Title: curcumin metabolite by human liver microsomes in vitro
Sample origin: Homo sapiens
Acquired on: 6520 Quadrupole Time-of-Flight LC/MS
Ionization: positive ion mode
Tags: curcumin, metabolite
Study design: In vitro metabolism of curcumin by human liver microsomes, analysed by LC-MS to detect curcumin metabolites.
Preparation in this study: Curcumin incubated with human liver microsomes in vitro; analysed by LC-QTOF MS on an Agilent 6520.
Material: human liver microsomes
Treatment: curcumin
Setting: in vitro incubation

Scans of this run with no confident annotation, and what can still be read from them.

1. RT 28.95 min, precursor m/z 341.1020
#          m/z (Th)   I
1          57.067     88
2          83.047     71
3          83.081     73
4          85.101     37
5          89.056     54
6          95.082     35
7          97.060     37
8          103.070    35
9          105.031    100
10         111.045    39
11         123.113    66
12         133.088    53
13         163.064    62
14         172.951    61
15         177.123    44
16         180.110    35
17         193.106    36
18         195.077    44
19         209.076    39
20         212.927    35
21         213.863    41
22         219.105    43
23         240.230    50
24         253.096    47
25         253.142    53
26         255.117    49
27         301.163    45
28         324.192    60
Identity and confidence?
Ion formula probably C19H17O6+. A better scan would help confirm this. Much of the strong signal is not assigned to this ion.

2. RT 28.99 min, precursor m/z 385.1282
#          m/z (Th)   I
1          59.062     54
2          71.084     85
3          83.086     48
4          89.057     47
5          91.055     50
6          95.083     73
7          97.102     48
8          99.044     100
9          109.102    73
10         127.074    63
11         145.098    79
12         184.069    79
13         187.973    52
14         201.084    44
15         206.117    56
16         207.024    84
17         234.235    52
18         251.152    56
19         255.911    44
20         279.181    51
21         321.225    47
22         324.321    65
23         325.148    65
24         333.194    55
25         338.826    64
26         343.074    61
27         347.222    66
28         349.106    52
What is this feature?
Precursor loses 2 H2O to 349.106. Main product ions: 349.106 C21H17O5+, 127.074 C7H11O2+, 109.102 C8H13+, 99.044 C5H7O2+. Ion formula probably C21H21O7+. Much of the strong signal is not assigned to this ion.

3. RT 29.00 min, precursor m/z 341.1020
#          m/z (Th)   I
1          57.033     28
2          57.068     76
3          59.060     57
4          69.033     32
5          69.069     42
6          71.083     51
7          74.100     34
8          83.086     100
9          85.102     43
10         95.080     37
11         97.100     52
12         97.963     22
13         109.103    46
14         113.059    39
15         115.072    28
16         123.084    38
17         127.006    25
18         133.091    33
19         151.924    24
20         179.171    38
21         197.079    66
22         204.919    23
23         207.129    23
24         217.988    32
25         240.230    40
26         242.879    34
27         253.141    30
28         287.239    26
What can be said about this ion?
Assigned ions: 113.059 C6H9O2+, 69.069 C5H9+, 69.033 C4H5O+. Ion formula probably C19H17O6+. Much of the strong signal is not assigned to this ion.

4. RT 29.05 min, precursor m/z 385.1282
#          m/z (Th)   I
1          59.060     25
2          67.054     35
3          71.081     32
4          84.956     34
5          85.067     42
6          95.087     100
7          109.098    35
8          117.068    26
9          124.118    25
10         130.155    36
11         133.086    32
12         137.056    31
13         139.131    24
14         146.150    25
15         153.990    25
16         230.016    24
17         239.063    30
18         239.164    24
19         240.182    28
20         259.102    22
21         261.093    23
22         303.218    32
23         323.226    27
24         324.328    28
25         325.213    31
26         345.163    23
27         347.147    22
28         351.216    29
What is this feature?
Ion formula probably C21H21O7+. A better scan would help confirm this. Much of the strong signal is not assigned to this ion.

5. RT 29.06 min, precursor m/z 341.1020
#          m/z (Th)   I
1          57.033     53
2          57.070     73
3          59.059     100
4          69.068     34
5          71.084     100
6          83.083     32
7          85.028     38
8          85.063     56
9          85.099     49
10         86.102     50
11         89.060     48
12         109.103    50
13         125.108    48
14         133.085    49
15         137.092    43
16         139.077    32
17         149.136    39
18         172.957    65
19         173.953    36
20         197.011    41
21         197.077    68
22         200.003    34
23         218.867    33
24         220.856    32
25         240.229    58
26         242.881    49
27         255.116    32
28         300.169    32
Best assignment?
Main product ions: 89.060 C4H9O2+, 85.028 C4H5O2+, 57.070 C4H9+, 57.033 C3H5O+. Ion formula probably C19H17O6+. Much of the strong signal is not assigned to this ion.

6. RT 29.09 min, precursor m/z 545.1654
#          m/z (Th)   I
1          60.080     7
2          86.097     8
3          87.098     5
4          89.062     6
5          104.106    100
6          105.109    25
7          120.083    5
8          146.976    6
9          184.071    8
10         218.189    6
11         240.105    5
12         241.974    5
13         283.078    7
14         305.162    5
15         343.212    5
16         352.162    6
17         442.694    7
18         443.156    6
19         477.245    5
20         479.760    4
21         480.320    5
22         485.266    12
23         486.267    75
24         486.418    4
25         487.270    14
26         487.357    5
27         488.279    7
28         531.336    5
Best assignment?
By mass alone: 104.106 C5H14NO+, 86.097 C5H12N+, 60.080 C3H10N+. Often a marker: 104.106 (choline); isomers are possible. No confident formula. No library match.

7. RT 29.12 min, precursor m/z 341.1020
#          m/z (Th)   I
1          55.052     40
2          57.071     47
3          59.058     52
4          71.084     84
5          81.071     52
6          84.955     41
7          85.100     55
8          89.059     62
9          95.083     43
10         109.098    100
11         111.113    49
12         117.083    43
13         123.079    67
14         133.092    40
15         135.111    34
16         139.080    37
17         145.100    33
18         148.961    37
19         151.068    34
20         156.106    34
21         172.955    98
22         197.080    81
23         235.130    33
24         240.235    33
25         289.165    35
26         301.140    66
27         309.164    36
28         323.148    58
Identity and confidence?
Ion formula probably C19H17O6+. A better scan would help confirm this. Much of the strong signal is not assigned to this ion.

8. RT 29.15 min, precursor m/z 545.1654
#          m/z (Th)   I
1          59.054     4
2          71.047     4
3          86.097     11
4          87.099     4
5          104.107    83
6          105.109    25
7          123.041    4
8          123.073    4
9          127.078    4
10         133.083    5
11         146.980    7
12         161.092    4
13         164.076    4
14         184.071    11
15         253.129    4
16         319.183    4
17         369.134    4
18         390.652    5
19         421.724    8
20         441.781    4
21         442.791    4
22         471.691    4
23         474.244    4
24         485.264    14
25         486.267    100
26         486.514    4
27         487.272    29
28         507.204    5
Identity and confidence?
By mass alone: 104.107 C5H14NO+, 86.097 C5H12N+. Often a marker: 104.107 (choline); isomers are possible. No confident formula. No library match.

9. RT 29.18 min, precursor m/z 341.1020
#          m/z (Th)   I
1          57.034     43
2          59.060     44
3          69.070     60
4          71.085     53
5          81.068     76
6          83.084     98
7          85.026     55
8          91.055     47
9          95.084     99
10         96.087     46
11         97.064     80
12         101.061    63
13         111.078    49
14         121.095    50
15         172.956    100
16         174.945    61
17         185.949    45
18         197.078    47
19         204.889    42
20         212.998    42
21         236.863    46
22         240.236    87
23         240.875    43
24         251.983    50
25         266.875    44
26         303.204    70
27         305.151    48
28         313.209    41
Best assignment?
Ion formula probably C19H17O6+. A better scan would help confirm this. Much of the strong signal is not assigned to this ion.

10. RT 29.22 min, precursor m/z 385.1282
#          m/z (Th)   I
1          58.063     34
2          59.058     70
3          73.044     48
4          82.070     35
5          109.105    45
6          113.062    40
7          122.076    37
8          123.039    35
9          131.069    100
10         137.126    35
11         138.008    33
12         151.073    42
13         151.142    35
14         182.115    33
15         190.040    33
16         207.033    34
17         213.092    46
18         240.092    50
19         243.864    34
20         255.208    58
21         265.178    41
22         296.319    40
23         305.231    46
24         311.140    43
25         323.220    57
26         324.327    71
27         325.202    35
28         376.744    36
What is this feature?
Main product ions: 213.092 C14H13O2+, 131.069 C6H11O3+. Ion formula probably C21H21O7+. Much of the strong signal is not assigned to this ion.

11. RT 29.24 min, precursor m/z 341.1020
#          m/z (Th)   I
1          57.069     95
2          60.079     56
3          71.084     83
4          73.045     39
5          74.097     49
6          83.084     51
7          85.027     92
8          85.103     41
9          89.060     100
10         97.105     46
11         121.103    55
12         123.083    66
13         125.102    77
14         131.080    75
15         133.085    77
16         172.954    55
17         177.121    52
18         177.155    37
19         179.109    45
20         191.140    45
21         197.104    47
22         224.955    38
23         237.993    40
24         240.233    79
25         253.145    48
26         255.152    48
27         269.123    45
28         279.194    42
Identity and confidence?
Ion formula probably C19H17O6+. Much of the strong signal is not assigned to this ion.

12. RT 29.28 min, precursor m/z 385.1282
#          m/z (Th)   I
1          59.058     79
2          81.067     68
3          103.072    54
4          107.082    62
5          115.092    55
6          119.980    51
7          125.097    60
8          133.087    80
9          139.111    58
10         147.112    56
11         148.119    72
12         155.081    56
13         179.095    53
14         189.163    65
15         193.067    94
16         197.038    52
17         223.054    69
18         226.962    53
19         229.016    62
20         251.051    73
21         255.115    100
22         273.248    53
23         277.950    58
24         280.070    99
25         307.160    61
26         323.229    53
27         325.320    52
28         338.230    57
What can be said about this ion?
Ion formula probably C21H21O7+. A better scan would help confirm this. Much of the strong signal is not assigned to this ion.

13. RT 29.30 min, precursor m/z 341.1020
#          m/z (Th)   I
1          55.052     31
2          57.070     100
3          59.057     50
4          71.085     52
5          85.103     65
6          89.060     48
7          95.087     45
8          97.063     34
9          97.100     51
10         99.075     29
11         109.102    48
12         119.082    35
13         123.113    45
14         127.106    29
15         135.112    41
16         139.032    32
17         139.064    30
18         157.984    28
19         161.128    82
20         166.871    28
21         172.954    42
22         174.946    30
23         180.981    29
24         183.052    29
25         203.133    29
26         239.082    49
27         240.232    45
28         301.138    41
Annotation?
Fragments: 89.060 C4H9O2+, 57.070 C4H9+. Ion formula probably C19H17O6+. Much of the strong signal is not assigned to this ion.

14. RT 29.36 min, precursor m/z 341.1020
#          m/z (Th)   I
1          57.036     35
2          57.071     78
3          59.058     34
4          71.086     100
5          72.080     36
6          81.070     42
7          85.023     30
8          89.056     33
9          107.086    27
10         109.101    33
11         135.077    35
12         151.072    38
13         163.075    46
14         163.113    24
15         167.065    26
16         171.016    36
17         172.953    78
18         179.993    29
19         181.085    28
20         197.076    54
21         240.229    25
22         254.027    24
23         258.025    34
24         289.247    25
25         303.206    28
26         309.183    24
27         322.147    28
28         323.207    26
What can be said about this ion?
By mass alone: 109.101 C8H13+, 81.070 C6H9+, 72.080 C4H10N+, 71.086 C5H11+, 57.071 C4H9+. No confident formula. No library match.

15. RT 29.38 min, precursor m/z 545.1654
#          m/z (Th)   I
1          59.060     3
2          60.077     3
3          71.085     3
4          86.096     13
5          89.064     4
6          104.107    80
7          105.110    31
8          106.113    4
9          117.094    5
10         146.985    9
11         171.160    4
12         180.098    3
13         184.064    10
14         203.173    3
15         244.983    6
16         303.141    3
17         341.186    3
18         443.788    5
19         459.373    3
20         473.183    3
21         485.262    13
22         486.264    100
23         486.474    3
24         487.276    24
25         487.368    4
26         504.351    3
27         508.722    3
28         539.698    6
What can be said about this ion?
By mass alone: 104.107 C5H14NO+, 86.096 C5H12N+. Often a marker: 104.107 (choline); isomers are possible. No confident formula. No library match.

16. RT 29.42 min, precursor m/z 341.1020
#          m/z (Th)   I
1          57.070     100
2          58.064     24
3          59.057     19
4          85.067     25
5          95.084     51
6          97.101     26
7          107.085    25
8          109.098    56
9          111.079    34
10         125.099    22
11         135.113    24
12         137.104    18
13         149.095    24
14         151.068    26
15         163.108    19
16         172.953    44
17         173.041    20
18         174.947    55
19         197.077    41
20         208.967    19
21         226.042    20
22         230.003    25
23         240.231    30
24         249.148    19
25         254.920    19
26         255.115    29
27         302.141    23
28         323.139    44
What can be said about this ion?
Peaks explained: 107.085 C8H11+, 57.070 C4H9+. Ion formula probably C19H17O6+. Much of the strong signal is not assigned to this ion.

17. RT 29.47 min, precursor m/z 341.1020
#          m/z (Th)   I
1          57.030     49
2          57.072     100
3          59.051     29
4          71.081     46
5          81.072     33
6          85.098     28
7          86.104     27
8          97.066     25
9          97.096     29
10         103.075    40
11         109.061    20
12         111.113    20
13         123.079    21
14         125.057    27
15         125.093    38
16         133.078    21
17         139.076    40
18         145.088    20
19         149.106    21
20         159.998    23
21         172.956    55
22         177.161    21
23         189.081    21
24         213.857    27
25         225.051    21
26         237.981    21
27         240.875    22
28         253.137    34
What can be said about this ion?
By mass alone: 149.106 C9H13N2+, 139.076 C8H11O2+. No confident formula. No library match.

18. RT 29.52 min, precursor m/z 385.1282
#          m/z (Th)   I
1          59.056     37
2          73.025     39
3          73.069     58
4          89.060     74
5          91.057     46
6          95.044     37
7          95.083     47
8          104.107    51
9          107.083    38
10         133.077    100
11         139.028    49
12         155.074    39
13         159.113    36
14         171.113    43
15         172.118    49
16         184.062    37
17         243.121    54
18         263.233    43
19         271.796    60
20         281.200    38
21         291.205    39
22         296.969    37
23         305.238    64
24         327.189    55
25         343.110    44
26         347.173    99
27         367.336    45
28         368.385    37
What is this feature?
Ion formula probably C14H21N6O5S+. This spectrum alone may not be enough to confirm it. Much of the strong signal is not assigned to this ion.

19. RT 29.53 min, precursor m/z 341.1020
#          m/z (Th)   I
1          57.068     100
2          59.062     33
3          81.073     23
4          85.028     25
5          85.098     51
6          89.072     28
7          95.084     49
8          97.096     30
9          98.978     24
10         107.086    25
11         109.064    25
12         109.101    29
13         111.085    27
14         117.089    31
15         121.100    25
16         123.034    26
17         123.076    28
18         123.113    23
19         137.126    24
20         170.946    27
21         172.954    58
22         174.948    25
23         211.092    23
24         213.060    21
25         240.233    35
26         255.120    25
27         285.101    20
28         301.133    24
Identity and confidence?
By mass alone: 109.101 C8H13+, 107.086 C8H11+, 85.028 C4H5O2+. No confident formula. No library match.
